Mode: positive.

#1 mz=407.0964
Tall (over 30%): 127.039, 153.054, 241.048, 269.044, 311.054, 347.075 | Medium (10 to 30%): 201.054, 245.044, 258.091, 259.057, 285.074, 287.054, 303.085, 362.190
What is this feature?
Ion formula probably C19H19O10+. Estimated probability 0.86. Elutes at 3.1 min.
Peak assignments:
347.075 C17H15O8+
311.054 C17H11O6+
303.085 C16H15O6+
287.054 C15H11O6+
285.074 C16H13O5+
269.044 C15H9O5+
245.044 C13H9O5+
201.054 C12H9O3+
153.054 C8H9O3+
127.039 C6H7O3+

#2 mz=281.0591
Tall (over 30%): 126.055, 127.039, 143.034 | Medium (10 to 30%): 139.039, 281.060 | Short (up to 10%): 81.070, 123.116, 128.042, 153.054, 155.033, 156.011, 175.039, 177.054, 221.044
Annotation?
Small ions: 155.033 C7H7O4+, 143.034 C6H7O4+, 139.039 C7H7O3+, 127.039 C6H7O3+, 126.055 C6H8NO2+. Formula candidates: C12H13N2O4S+ 0.13. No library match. Elutes at 3.2 min.

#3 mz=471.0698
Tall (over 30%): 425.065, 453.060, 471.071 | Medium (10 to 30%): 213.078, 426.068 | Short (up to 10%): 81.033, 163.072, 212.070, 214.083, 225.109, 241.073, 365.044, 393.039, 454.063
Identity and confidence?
Precursor loses H2O to 453.060, CH2O2 to 425.065. No formula scored well. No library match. Elutes at 3.2 min.

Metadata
Organism or sample type: Alternaria
Instrument: Q Exactive
Sample: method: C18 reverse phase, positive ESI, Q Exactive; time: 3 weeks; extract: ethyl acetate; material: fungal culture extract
Project: Chemical and Genetic Fungal Diversity
Keywords: LCMS, ALTERNARIA
